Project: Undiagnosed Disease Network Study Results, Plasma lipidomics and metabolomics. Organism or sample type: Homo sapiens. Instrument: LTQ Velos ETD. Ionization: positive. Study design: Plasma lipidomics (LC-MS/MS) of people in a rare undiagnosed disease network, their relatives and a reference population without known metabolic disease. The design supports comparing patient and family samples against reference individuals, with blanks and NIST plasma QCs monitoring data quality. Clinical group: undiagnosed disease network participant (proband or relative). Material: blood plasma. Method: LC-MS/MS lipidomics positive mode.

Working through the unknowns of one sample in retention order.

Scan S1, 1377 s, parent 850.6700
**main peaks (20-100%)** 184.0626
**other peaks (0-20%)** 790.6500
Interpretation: Best ion formula, uncertain: C50H93NO7P+. A better scan would help confirm this. Some main peaks are unassigned, so the spectrum may be mixed.

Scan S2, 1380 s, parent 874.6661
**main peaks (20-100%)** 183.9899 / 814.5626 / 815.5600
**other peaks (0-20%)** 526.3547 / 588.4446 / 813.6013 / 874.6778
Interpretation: Best ion formula, uncertain: C52H93NO7P+. A better scan would help confirm this. Some main peaks are unassigned, so the spectrum may be mixed.

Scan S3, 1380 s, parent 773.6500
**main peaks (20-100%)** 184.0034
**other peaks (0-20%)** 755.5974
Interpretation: Best ion formula, uncertain: C44H90N2O6P+. A better scan would help confirm this.

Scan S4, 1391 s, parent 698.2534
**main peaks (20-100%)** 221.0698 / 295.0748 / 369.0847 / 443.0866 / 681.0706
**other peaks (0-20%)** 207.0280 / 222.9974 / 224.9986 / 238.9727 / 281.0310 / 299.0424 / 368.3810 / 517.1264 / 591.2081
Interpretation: Reads as siloxane background ion. A better scan would help confirm this. (p = 0.93)

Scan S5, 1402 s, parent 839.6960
**main peaks (20-100%)** 184.0283 [C8H9O3P+•] / 821.6993
**other peaks (0-20%)** 779.6550 [C47H90NO5P+•] / 780.6060
Interpretation: Likely formula C49H95N2O6P ([M+H]+, ion C49H96N2O6P+). Class: Sphingolipids. A better scan would help confirm this. (p = 0.84)

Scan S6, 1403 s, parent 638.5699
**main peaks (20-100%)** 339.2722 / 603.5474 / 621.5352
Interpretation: Best ion formula, uncertain: C39H76NO5+. Some main peaks are unassigned, so the spectrum may be mixed.

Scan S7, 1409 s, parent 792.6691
**main peaks (20-100%)** 264.2684 [C18H34N+]
**other peaks (0-20%)** 252.2686 [C17H34N+] / 282.2789 [C18H36NO+] / 614.6237 [C42H80NO+]
Interpretation: Likely the lipid HexCer 42:2;O2 (C48H91NO8, [M+H-H2O]+). (p = 0.82)

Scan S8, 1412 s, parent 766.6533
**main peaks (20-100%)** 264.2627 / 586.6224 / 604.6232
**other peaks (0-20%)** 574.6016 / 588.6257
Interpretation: The ion is C46H88NO7+. A better scan would help confirm this.

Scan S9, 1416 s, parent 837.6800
**main peaks (20-100%)** 654.6140 [C42H81NNaO2+] / 778.6069 [C44H86NNaO6P+]
**other peaks (0-20%)** 146.9819 [C2H5NaO4P+] / 632.6341 / 653.6027 / 837.6804 [C47H95N2NaO6P+ precursor]
Interpretation: Likely the lipid SM 42:1;O2 (C47H95N2O6P, [M+Na]+). (p = 0.87)

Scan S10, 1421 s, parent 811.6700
**main peaks (20-100%)** 184.0733 / 628.5995 / 752.5928 [C42H84NNaO6P+] / 811.6661 [C45H93N2NaO6P+ precursor]
**other peaks (0-20%)** 146.9818 [C2H5NaO4P+] / 627.5886 / 751.5786
Interpretation: Likely the lipid SM 40:0;O2 (C45H93N2O6P, [M+Na]+). (p = 0.77)

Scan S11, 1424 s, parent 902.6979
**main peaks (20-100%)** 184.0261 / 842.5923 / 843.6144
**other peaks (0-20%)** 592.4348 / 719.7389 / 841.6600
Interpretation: Best ion formula, uncertain: C54H97NO7P+. A better scan would help confirm this. Some main peaks are unassigned, so the spectrum may be mixed.

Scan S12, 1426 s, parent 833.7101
**main peaks (20-100%)** 184.0732 [C5H15NO4P+]
**other peaks (0-20%)** 124.9998
Interpretation: A weak lead: SM 42:0;O3, C47H97N2O7P, [M+H]+. (p = 0.58)

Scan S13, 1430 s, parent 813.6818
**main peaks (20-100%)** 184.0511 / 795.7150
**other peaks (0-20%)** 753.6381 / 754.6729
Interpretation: Likely the lipid SM 42:2;O2 (C47H93N2O6P, [M+H]+). A better scan would help confirm this. (p = 0.75)

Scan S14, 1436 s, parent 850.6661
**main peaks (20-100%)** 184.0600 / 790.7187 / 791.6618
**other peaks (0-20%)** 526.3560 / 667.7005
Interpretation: Best ion formula, uncertain: C50H93NO7P+. A better scan would help confirm this.

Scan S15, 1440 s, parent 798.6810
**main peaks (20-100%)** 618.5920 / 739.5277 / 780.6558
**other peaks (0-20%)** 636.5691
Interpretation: Best ion formula, uncertain: C47H92NO8+. A better scan would help confirm this. Some main peaks are unassigned, so the spectrum may be mixed.

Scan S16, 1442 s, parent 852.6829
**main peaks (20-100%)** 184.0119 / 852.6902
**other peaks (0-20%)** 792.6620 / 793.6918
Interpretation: Best ion formula, uncertain: C50H95NO7P+. A better scan would help confirm this.

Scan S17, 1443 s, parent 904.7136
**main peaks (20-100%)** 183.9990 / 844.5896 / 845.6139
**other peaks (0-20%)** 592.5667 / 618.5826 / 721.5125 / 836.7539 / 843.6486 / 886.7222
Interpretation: Best ion formula, uncertain: C54H99NO7P+. A better scan would help confirm this.

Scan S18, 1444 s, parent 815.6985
**main peaks (20-100%)** 183.9914 [C7H5O4P+•] / 797.6385
**other peaks (0-20%)** 691.5745 [C38H80N2O6P+]
Interpretation: A weak lead: SM 42:1;O2, C47H95N2O6P, [M+H]+. A better scan would help confirm this. (p = 0.67)

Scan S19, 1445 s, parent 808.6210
**main peaks (20-100%)** 448.3831
**other peaks (0-20%)** 361.2775 [C26H35N+•] / 749.5884 / 790.7520
Interpretation: The ion is C47H87NO7P+. Class: Glycerophospholipids. A better scan would help confirm this. (p = 0.97)

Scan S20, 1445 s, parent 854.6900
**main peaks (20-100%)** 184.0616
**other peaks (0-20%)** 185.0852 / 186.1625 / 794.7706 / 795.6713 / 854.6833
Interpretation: Best ion formula, uncertain: C50H95NO7P+. The selected precursor is its M+2 isotope peak.

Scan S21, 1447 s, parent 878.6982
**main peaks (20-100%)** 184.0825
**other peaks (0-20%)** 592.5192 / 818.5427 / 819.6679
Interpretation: Best ion formula, uncertain: C52H97NO7P+. A better scan would help confirm this.

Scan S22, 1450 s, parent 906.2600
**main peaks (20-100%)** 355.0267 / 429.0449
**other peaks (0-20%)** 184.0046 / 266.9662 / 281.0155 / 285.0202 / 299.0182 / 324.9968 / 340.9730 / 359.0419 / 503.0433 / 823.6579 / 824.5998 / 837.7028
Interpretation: Reads as siloxane background ion. A better scan would help confirm this. (p = 0.93)
